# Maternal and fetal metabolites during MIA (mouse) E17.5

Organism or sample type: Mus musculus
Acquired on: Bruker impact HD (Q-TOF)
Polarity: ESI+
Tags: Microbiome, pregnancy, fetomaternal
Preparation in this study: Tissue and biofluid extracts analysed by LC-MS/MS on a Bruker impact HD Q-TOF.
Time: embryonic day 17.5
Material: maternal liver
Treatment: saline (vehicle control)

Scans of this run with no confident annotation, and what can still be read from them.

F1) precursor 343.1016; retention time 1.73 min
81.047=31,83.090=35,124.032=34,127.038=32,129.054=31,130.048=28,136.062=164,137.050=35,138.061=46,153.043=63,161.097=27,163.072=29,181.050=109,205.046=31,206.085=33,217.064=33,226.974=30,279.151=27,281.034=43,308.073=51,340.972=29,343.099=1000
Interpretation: Ion formula probably C13H20NaO9+. This ion alone may not settle the call.

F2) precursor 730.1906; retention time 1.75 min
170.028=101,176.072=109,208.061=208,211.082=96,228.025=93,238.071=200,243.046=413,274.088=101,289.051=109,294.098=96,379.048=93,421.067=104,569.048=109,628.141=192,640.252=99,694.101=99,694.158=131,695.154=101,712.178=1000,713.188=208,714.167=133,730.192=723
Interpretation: Precursor loses H2O to 712.178, H2O + NH3 to 695.154.

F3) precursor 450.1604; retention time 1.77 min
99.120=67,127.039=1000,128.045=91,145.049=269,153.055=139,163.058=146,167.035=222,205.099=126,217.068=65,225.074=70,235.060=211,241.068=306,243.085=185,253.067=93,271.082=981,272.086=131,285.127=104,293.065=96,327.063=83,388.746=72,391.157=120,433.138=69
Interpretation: Unassigned.

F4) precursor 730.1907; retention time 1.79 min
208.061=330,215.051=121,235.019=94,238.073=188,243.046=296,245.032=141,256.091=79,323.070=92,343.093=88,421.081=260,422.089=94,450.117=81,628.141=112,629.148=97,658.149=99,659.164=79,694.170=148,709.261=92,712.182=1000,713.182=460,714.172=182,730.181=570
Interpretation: Precursor loses H2O to 712.182, 2 H2O to 694.170.

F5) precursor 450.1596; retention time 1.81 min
85.027=137,111.044=143 "C6H7O2+",127.040=651,129.072=90,144.073=90,145.046=90,162.018=97,165.054=128,168.067=146,179.074=140 "C7H15O3S+",197.043=128 "C13H9S+",207.067=221 "C14H9NO+•",227.079=106 "C10H13NO5+•",235.063=103 "C15H9NO2+•",241.070=227 "C15H13OS+",253.074=165 "C9H17O6S+ (loss of C13H11NO)",259.110=106,271.082=1000 "C12H15O7+ (loss of C10H13NS)",288.103=106 "C19H14NO2+ (loss of C3H14O5S)",291.056=100,305.128=90,432.177=90
Interpretation: Ion formula probably C22H28NO7S+.

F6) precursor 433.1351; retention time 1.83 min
127.002=78,127.039=1000 "C6H7O3+",141.053=78,153.055=91 "C8H9O3+",173.064=73,179.066=86,181.057=78,205.103=96,235.065=96,267.089=101,268.115=76,270.083=76,271.083=828 "C12H15O7+ (loss of C6H10O5)",289.802=101,305.072=89 "C8H17O12+ (loss of C10H8)",320.051=81,402.675=91,414.190=94,430.236=94,430.921=73,431.114=122,431.195=144
Interpretation: Likely formula C18H24O12 ([M+H]+, ion C18H25O12+).

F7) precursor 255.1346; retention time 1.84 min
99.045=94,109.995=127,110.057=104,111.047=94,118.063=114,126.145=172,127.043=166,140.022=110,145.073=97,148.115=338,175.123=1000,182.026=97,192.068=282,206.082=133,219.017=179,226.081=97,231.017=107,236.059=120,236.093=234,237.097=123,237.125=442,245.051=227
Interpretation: Likely formula C12H18N2O4 ([M+H]+, ion C12H19N2O4+).

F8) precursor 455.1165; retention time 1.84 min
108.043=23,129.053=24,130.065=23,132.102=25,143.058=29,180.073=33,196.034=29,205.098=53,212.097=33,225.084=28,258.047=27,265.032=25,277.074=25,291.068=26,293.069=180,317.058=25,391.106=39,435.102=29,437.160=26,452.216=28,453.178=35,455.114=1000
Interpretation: Composition C18H24NaO12+; not identified further. This ion alone may not settle the call.

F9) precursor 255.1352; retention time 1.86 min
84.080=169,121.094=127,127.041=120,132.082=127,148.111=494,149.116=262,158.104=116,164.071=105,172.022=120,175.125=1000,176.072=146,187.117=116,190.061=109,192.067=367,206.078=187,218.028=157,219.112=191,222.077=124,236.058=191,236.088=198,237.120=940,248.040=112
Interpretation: Ion formula probably C12H19N2O4+.

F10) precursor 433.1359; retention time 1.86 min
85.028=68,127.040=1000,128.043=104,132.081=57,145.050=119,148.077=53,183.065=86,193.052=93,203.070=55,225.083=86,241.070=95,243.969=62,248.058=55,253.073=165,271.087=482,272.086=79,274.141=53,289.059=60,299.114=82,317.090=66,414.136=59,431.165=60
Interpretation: Likely formula C18H24O12 ([M+H]+, ion C18H25O12+).

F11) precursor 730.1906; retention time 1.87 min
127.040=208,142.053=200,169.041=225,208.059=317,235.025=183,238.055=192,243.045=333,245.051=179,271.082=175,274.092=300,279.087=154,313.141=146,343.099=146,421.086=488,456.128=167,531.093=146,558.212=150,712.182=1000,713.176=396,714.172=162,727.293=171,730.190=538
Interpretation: Precursor loses H2O to 712.182.

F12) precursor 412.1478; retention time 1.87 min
127.043=113,128.049=79,136.064=719 "C7H8N2O+•",137.066=89,148.112=86 "C10H14N+",154.034=76 "C3H8NO6+",158.087=79,185.088=79,191.119=76 "C11H15N2O+",199.060=83 "C9H11O5+",200.098=93,206.077=86 "C6H12N3O5+",207.115=83,245.066=89 "C10H13O7+ (loss of C6H9N5O)",251.184=103,252.090=109 "C15H12N2O2+•",253.074=89,316.011=83,394.114=96 "C16H18N4O8+•",397.140=79,410.236=76,412.149=1000 "precursor"
Interpretation: Ion formula probably C16H22N5O8+. This ion alone may not settle the call.

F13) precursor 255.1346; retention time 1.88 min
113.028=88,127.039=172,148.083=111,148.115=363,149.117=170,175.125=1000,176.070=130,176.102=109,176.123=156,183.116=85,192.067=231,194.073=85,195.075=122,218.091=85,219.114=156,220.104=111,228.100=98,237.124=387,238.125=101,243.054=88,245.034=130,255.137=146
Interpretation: Composition C12H19N2O4+; not identified further. Much of the strong signal is not assigned to this ion.

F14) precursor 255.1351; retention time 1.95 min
84.084=68,112.048=53,133.086=63 "C6H13O3+ (loss of C6H6N2O)",143.072=81,146.095=104,148.112=1000 "C10H14N+ (loss of C2H5NO4)",149.112=73,158.102=100,173.099=52,175.125=630,176.128=216,192.067=79,193.134=52 "C11H17N2O+ (loss of CH2O3)",201.011=71,209.052=65,218.035=57,219.112=71 "C12H15N2O2+ (loss of 2 H2O)",227.045=62,237.123=397 "C12H17N2O3+ (loss of H2O)",238.127=63,238.146=53,255.135=60 "precursor"
Interpretation: Likely pyrraline, NC(CCCCn1c(C=O)ccc1CO)C(=O)O (C12H18N2O4, [M+H]+). Likely class: Carboxylic acids and derivatives.
Candidates for C12H18N2O4 [M+H]+, with the chance of each: pyrraline, NC(CCCCn1c(C=O)ccc1CO)C(=O)O 0.82; other 0.18

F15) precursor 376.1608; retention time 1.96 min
99.042=75,122.096=73 "C8H12N+",127.040=85,136.073=120,137.093=130,168.104=75,178.085=190,196.099=203,197.100=90,198.082=93,212.095=143,213.124=63,214.073=153,214.108=1000 "C10H16NO4+ (loss of C6H10O5)",224.131=63,230.145=88,258.038=65,282.079=80,311.080=120,332.074=68,357.690=78,374.118=85
Interpretation: [M+H]+ of C16H25NO9; a weak lead is Simmondsin, COC1CC(OC2OC(CO)C(O)C(O)C2O)C(=CC#N)C(O)C1OC or something close to it.
Candidates for C16H25NO9 [M+H]+, with the chance of each: Simmondsin, COC1CC(OC2OC(CO)C(O)C(O)C2O)C(=CC#N)C(O)C1OC 0.52; other 0.48

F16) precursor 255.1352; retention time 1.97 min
84.079=124,112.055=98,130.065=77 "C9H8N+ (loss of C3H11NO4)",132.079=73,134.096=81 "C9H12N+ (loss of C3H7NO4)",146.094=69,147.922=69,148.112=1000 "C10H14N+ (loss of C2H5NO4)",149.121=65,160.096=63 "C7H14NO3+ (loss of C5H5NO)",163.123=67 "C10H15N2+ (loss of C2H4O4)",175.123=819 "C11H15N2+ (loss of CH4O4)",176.114=108,191.117=65 "C11H15N2O+ (loss of CH2O2 + H2O)",192.062=218,192.115=63,206.080=88,210.045=67,219.113=181 "C12H15N2O2+ (loss of 2 H2O)",236.102=63,237.125=692 "C12H17N2O3+ (loss of H2O)",238.125=98
Interpretation: Tentatively pyrraline, NC(CCCCn1c(C=O)ccc1CO)C(=O)O (C12H18N2O4, [M+H]+).
Candidates for C12H18N2O4 [M+H]+, with the chance of each: pyrraline, NC(CCCCn1c(C=O)ccc1CO)C(=O)O 0.52; other 0.48

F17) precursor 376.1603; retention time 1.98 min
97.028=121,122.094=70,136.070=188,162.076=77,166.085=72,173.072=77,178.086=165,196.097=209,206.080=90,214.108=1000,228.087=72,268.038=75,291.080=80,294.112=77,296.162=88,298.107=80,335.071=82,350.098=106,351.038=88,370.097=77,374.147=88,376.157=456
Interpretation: Formula candidates: C16H26NO9+ 0.35. Precursor loses C6H10O5 to 214.108, C6H12O6 to 196.097.

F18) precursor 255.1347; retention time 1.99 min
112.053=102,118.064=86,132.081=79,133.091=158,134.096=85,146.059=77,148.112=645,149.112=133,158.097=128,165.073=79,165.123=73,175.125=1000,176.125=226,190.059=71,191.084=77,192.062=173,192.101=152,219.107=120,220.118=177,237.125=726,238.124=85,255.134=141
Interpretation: Composition C12H19N2O4+; not identified further.

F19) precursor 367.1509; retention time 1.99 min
130.065=150 "C9H8N+",144.080=157 "C10H10N+",146.060=215 "C9H8NO+",156.082=51,157.088=51,168.084=53,170.063=81,184.070=59,186.090=50,188.070=376 "C11H10NO2+ (loss of C6H13NO5)",189.073=64,218.067=119 "C8H12NO6+ (loss of C9H11NO)",229.097=225 "C13H13N2O2+ (loss of C4H10O5)",230.098=62,258.111=55,276.119=62,296.091=55 "C17H14NO4+ (loss of H9NO3)",331.134=47,332.113=76 "C17H18NO6+ (loss of H2O + NH3)",349.141=1000 "C17H21N2O6+ (loss of H2O)",350.141=137,367.148=427 "precursor"
Interpretation: Likely 1-beta-D-Glucopyranosyl-L-tryptophan, NC(Cc1cn(C2OC(CO)C(O)C(O)C2O)c2ccccc12)C(=O)O or a close isomer (C17H22N2O7, [M+H]+).
Candidates for C17H22N2O7 [M+H]+, with the chance of each: Tryptophan 2-C-mannoside, NC(Cc1c(C2OC(CO)C(O)C(O)C2O)[nH]c2ccccc12)C(=O)O 0.30; 1-beta-D-Glucopyranosyl-L-tryptophan, NC(Cc1cn(C2OC(CO)C(O)C(O)C2O)c2ccccc12)C(=O)O 0.22; O=C(O)C1Cc2c([nH]c3ccccc23)C(C(O)C(O)C(O)C(O)CO)N1 0.03; other 0.45

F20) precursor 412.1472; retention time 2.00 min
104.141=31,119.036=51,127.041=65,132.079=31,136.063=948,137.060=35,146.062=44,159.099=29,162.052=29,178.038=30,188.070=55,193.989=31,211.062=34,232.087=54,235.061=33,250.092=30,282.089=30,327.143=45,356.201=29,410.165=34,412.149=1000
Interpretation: Unknown.

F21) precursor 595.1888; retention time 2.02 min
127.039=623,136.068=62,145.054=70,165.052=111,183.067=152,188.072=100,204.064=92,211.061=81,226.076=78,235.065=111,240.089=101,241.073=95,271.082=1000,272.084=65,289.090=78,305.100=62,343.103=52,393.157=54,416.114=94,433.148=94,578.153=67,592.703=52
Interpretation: Precursor loses C12H20O10 to 271.082. Small ions: 127.039 C6H7O3+.

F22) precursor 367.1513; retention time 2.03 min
130.064=102 "C9H8N+",144.082=225,145.079=87,146.062=119,156.062=57,156.084=64,170.064=58,182.103=50 "C6H16NO5+ (loss of C11H7NO2)",188.071=397 "C11H10NO2+ (loss of C6H13NO5)",202.088=64,210.093=52,218.068=112,229.098=357 "C13H13N2O2+ (loss of C4H10O5)",230.082=67 "C13H12NO3+ (loss of C4H11NO4)",258.115=77,276.125=145 "C15H18NO4+ (loss of C2H5NO3)",303.133=106 "C16H19N2O4+ (loss of CH2O2 + H2O)",331.132=98,332.115=161,349.138=1000 "C17H21N2O6+ (loss of H2O)",350.143=158,367.151=504 "precursor"
Interpretation: Likely 1-beta-D-Glucopyranosyl-L-tryptophan, NC(Cc1cn(C2OC(CO)C(O)C(O)C2O)c2ccccc12)C(=O)O or a close isomer (C17H22N2O7, [M+H]+). A better scan would help confirm this.
Candidates for C17H22N2O7 [M+H]+, with the chance of each: 1-beta-D-Glucopyranosyl-L-tryptophan, NC(Cc1cn(C2OC(CO)C(O)C(O)C2O)c2ccccc12)C(=O)O 0.10; Tryptophan 2-C-mannoside, NC(Cc1c(C2OC(CO)C(O)C(O)C2O)[nH]c2ccccc12)C(=O)O 0.09; other 0.81
